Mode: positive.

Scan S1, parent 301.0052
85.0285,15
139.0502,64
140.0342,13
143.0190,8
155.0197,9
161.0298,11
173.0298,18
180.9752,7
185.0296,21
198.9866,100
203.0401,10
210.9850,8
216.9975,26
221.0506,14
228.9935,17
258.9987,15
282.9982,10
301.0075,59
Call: Low-mass fragments fit 85.0285 C4H5O2+. No confident formula. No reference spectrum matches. RT 0.4 min.

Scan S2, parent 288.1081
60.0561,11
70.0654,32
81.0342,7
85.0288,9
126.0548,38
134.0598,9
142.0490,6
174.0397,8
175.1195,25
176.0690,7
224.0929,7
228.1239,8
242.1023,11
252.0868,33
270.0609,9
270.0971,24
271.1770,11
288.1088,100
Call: Best ion formula, uncertain: C12H18NO7+. RT 0.4 min.
Structure candidates for C12H17NO7 [M+H]+, most likely first: Innovanamine, Cc1nccc(O)c1OC1OC(CO)C(O)C(O)C1O (13%); none of these (87%)
Peak formulas, by exact mass: m/z 288.1088 C12H18NO7+ (precursor); m/z 270.0971 C12H16NO6+ (H2O lost); m/z 252.0868 C12H14NO5+ (2 H2O lost); m/z 242.1023 C11H16NO5+ (CH2O2 lost); m/z 174.0397 C6H8NO5+; m/z 142.0490 C6H8NO3+; m/z 134.0598 C8H8NO+; m/z 126.0548 C6H8NO2+; m/z 85.0288 C4H5O2+; m/z 81.0342 C5H5O+; m/z 70.0654 C4H8N+

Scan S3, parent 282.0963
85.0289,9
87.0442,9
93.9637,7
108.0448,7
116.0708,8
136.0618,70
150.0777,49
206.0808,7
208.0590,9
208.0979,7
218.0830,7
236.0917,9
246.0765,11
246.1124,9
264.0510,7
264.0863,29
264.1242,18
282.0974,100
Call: Precursor loses H2O to 264.0863, 2 H2O to 246.0765, CH2O2 to 236.0917. Low-mass fragments fit 150.0777 C6H8N5+, 136.0618 C5H6N5+, 116.0708 C5H10NO2+, 108.0448 C6H6NO+, 87.0442 C4H7O2+, 85.0289 C4H5O2+. No confident formula. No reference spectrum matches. RT 0.5 min.

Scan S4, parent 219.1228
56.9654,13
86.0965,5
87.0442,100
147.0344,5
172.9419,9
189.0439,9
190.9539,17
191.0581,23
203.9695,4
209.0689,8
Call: Best ion formula, uncertain: C10H19O5+. RT 0.7 min.
Peak formulas, by exact mass: m/z 87.0442 C4H7O2+

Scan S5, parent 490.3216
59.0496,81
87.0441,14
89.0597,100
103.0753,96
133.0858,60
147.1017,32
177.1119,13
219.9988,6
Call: Likely COCCOCCOCCOCCOCCOCCOCCOCCOCCOCCO (C21H44O11, [M+NH4]+). Likely class: Organooxygen compounds. RT 2.8 min.
Structure candidates for C21H44O11 [M+NH4]+, most likely first: COCCOCCOCCOCCOCCOCCOCCOCCOCCOCCO (73%); none of these (27%)
Peak formulas, by exact mass: m/z 177.1119 C8H17O4+; m/z 147.1017 C7H15O3+ (piece *CCOCCOCCOC); m/z 133.0858 C6H13O3+; m/z 103.0753 C5H11O2+ (piece *CCOCCOC); m/z 89.0597 C4H9O2+; m/z 87.0441 C4H7O2+; m/z 59.0496 C3H7O+

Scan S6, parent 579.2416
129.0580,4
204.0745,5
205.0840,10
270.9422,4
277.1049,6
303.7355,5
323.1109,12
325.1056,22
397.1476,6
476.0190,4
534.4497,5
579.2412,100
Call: Best ion formula, uncertain: C27H40NaO12+. A better scan would help confirm this. RT 3.0 min.
Peak formulas, by exact mass: m/z 579.2412 C27H40NaO12+ (precursor); m/z 397.1476 C17H26NaO9+; m/z 325.1056 C17H18NaO5+; m/z 323.1109 C14H20NaO7+; m/z 277.1049 C13H18NaO5+; m/z 205.0840 C10H14NaO3+

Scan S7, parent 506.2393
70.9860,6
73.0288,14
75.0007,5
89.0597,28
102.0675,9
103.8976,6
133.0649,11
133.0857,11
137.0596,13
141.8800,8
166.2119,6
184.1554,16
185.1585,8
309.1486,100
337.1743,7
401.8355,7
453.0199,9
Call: Low-mass fragments fit 133.0857 C6H13O3+, 89.0597 C4H9O2+, 73.0288 C3H5O2+. Tentative formulas, best first: C26H36NO9+, score 0.18. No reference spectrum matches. RT 3.7 min.

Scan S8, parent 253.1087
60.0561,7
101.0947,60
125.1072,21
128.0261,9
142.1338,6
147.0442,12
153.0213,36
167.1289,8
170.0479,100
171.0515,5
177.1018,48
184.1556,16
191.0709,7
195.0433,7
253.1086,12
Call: Low-mass fragments fit 125.1072 C7H13N2+. Tentative formulas, best first: C14H13N4O+, score 0.38. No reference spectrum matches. RT 3.7 min.

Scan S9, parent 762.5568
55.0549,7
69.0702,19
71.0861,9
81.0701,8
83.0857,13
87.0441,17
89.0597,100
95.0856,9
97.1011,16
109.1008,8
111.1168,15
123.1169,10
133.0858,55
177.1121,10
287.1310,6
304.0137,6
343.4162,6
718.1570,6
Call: Best ion formula, uncertain: C37H80NO14+. RT 4.5 min.
Peak formulas, by exact mass: m/z 177.1121 C8H17O4+; m/z 133.0858 C6H13O3+; m/z 123.1169 C9H15+; m/z 111.1168 C8H15+; m/z 109.1008 C8H13+; m/z 97.1011 C7H13+; m/z 95.0856 C7H11+; m/z 89.0597 C4H9O2+; m/z 87.0441 C4H7O2+; m/z 83.0857 C6H11+; m/z 81.0701 C6H9+; m/z 71.0861 C5H11+; m/z 69.0702 C5H9+; m/z 55.0549 C4H7+

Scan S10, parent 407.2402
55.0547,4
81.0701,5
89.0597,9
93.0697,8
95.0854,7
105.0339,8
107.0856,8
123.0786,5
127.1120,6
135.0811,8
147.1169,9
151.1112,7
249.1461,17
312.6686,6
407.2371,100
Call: Low-mass fragments fit 147.1169 C11H15+, 127.1120 C8H15O+, 107.0856 C8H11+, 95.0854 C7H11+, 93.0697 C7H9+, 89.0597 C4H9O2+, 81.0701 C6H9+, 55.0547 C4H7+. Tentative formulas, best first: C21H36NaO6+, score 0.28. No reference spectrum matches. RT 4.8 min.

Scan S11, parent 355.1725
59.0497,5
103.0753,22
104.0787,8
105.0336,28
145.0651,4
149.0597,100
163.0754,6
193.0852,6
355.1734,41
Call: Low-mass fragments fit 103.0753 C5H11O2+. Tentative formulas, best first: C16H28NaO7+, score 0.16. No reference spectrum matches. RT 4.8 min.

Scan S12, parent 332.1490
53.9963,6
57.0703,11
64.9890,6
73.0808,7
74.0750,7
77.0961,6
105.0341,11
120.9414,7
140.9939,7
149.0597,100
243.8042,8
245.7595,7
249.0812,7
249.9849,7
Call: Best ion formula, uncertain: C18H22NO5+. A better scan would help confirm this. RT 4.9 min.
Peak formulas, by exact mass: m/z 149.0597 C9H9O2+; m/z 105.0341 C7H5O+; m/z 57.0703 C4H9+

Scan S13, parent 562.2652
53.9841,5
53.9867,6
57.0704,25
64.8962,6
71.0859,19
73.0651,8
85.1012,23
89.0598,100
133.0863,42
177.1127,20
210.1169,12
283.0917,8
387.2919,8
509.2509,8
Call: Low-mass fragments fit 133.0863 C6H13O3+, 89.0598 C4H9O2+, 85.1012 C6H13+, 73.0651 C4H9O+, 71.0859 C5H11+, 57.0704 C4H9+. No confident formula. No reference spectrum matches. RT 5.2 min.

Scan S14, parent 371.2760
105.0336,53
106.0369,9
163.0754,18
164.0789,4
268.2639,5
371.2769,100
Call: Best ion formula, uncertain: C19H40NaO5+. Another ion of the same compound would help confirm this. RT 5.4 min.

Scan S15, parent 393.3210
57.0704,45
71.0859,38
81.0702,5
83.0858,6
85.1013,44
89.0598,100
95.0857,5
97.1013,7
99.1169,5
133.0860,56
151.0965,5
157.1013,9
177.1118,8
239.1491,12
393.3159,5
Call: [M+H]+ of C21H44O6; probably 2-[2-[2-[2-(2-undecoxyethoxy)ethoxy]ethoxy]ethoxy]ethanol, CCCCCCCCCCCOCCOCCOCCOCCOCCO or a near isomer. Likely class: Organooxygen compounds. RT 5.4 min.
Structure candidates for C21H44O6 [M+H]+, most likely first: 2-[2-[2-[2-(2-undecoxyethoxy)ethoxy]ethoxy]ethoxy]ethanol, CCCCCCCCCCCOCCOCCOCCOCCOCCO (70%); none of these (30%)
Peak formulas, by exact mass: m/z 239.1491 C10H23O6+; m/z 157.1013 C12H13+; m/z 151.0965 C6H15O4+; m/z 99.1169 C7H15+; m/z 97.1013 C7H13+; m/z 95.0857 C7H11+; m/z 85.1013 C6H13+; m/z 83.0858 C6H11+; m/z 81.0702 C6H9+; m/z 71.0859 C5H11+; m/z 57.0704 C4H9+

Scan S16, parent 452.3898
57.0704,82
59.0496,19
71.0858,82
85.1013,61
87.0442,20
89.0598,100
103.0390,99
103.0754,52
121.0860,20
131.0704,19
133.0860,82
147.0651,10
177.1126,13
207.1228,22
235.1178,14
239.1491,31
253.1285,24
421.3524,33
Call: Low-mass fragments fit 133.0860 C6H13O3+, 131.0704 C6H11O3+, 121.0860 C5H13O3+, 103.0754 C5H11O2+, 103.0390 C4H7O3+, 89.0598 C4H9O2+, 87.0442 C4H7O2+, 85.1013 C6H13+, 71.0858 C5H11+, 59.0496 C3H7O+, 57.0704 C4H9+. No confident formula. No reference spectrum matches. RT 5.9 min.

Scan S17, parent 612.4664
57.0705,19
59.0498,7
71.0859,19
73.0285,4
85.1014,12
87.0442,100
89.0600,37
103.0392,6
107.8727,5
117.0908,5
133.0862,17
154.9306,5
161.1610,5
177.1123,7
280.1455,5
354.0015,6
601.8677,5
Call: Tentatively CCCCCCCCCCCCCOCCOCCOCCOCCOCCOCCOCCOCCOC(C)=O or a related isomer (C31H62O10, [M+NH4]+). Likely class: Carboxylic acids and derivatives. RT 6.3 min.
Structure candidates for C31H62O10 [M+NH4]+, most likely first: CCCCCCCCCCCCCOCCOCCOCCOCCOCCOCCOCCOCCOC(C)=O (54%); none of these (46%)
Peak formulas, by exact mass: m/z 177.1123 C8H17O4+; m/z 133.0862 C6H13O3+; m/z 117.0908 C6H13O2+; m/z 103.0392 C4H7O3+; m/z 89.0600 C4H9O2+; m/z 87.0442 C4H7O2+; m/z 85.1014 C6H13+; m/z 73.0285 C3H5O2+; m/z 71.0859 C5H11+; m/z 59.0498 C3H7O+; m/z 57.0705 C4H9+

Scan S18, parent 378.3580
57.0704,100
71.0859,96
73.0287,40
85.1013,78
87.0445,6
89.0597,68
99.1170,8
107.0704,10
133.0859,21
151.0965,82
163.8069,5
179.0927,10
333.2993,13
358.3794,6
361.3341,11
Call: Tentatively 2-[2-(2-pentadecoxyethoxy)ethoxy]ethanol, CCCCCCCCCCCCCCCOCCOCCOCCO or a related isomer (C21H44O4, [M+NH4]+). Likely class: Organooxygen compounds. RT 6.3 min.
Structure candidates for C21H44O4 [M+NH4]+, most likely first: 2-[2-(2-pentadecoxyethoxy)ethoxy]ethanol, CCCCCCCCCCCCCCCOCCOCCOCCO (69%); none of these (31%)
Peak formulas, by exact mass: m/z 333.2993 C19H41O4+ (C2H7N lost); m/z 151.0965 C6H15O4+; m/z 107.0704 C4H11O3+; m/z 99.1170 C7H15+; m/z 87.0445 C4H7O2+; m/z 85.1013 C6H13+; m/z 73.0287 C3H5O2+; m/z 71.0859 C5H11+; m/z 57.0704 C4H9+

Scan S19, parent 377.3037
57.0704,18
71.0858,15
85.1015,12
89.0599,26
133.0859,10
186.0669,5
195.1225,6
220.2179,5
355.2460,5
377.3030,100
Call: Best ion formula, uncertain: C22H42NaO3+. Another ion of the same compound would help confirm this. RT 6.5 min.
Peak formulas, by exact mass: m/z 377.3030 C22H42NaO3+ (precursor); m/z 85.1015 C6H13+; m/z 71.0858 C5H11+; m/z 57.0704 C4H9+

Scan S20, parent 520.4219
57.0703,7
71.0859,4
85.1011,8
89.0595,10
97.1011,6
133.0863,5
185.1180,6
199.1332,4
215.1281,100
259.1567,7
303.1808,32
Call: Best ion formula, uncertain: C28H58NO7+. RT 6.6 min.
Peak formulas, by exact mass: m/z 215.1281 C11H19O4+; m/z 199.1332 C11H19O3+; m/z 185.1180 C10H17O3+; m/z 97.1011 C7H13+; m/z 85.1011 C6H13+; m/z 71.0859 C5H11+; m/z 57.0703 C4H9+

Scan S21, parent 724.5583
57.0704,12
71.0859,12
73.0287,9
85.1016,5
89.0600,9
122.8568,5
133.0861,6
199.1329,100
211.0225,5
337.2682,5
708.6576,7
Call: Low-mass fragments fit 133.0861 C6H13O3+, 89.0600 C4H9O2+, 85.1016 C6H13+, 73.0287 C3H5O2+, 71.0859 C5H11+, 57.0704 C4H9+. No confident formula. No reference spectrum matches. RT 6.7 min.

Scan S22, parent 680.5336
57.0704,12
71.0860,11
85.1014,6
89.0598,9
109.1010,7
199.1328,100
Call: Low-mass fragments fit 109.1010 C8H13+, 89.0598 C4H9O2+, 85.1014 C6H13+, 71.0860 C5H11+, 57.0704 C4H9+. No confident formula. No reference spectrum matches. RT 6.8 min.

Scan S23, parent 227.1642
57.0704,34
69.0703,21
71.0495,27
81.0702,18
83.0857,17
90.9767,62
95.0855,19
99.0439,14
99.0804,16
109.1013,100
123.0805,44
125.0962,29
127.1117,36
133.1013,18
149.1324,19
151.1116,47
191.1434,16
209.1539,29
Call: Likely formula C13H22O3 ([M+H]+, ion C13H23O3+). RT 6.8 min.
Peak formulas, by exact mass: m/z 209.1539 C13H21O2+ (H2O lost); m/z 191.1434 C13H19O+ (2 H2O lost); m/z 151.1116 C10H15O+ (C3H8O2 lost); m/z 149.1324 C11H17+ (C2H6O3 lost); m/z 133.1013 C10H13+ (C3H10O3 lost); m/z 127.1117 C8H15O+; m/z 125.0962 C8H13O+; m/z 123.0805 C8H11O+; m/z 109.1013 C8H13+; m/z 99.0804 C6H11O+; m/z 99.0439 C5H7O2+; m/z 95.0855 C7H11+; m/z 83.0857 C6H11+; m/z 81.0702 C6H9+; m/z 71.0495 C4H7O+; m/z 69.0703 C5H9+; m/z 57.0704 C4H9+

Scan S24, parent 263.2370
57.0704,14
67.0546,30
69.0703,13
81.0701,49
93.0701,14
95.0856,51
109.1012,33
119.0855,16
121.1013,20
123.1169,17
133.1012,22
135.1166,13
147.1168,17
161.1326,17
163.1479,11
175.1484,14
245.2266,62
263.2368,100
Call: Composition C18H31O+; not identified further. Likely class: Fatty Acyls. RT 6.9 min.
Peak formulas, by exact mass: m/z 263.2368 C18H31O+ (precursor); m/z 245.2266 C18H29+ (H2O lost); m/z 175.1484 C13H19+ (C5H12O lost); m/z 163.1479 C12H19+; m/z 161.1326 C12H17+; m/z 147.1168 C11H15+; m/z 135.1166 C10H15+; m/z 133.1012 C10H13+; m/z 123.1169 C9H15+; m/z 121.1013 C9H13+; m/z 119.0855 C9H11+; m/z 109.1012 C8H13+; m/z 95.0856 C7H11+; m/z 93.0701 C7H9+; m/z 81.0701 C6H9+; m/z 69.0703 C5H9+; m/z 67.0546 C5H7+; m/z 57.0704 C4H9+

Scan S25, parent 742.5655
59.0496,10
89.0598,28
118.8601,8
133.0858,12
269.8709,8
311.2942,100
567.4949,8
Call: Tentatively CCCCCCCCCCCCCCCCCC(=O)OCCOCCOCCOCCOCCOCCOCCOCCOCCOCCO or a related isomer (C38H76O12, [M+NH4]+). RT 7.1 min.
Structure candidates for C38H76O12 [M+NH4]+, most likely first: CCCCCCCCCCCCCCCCCC(=O)OCCOCCOCCOCCOCCOCCOCCOCCOCCOCCO (50%); none of these (50%)
Peak formulas, by exact mass: m/z 311.2942 C20H39O2+; m/z 133.0858 C6H13O3+; m/z 89.0598 C4H9O2+; m/z 59.0496 C3H7O+

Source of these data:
Sample origin: Homo sapiens
Acquired on: Q Exactive
Clinical group: Staphylococcus aureus device infection
Extract: ethanol-water (1:1)
Method: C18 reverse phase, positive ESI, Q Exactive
Treatment: bacteriophage therapy with antibiotics
Material: nasal cavity swab
Time: day 5
Project: Bacteriophage
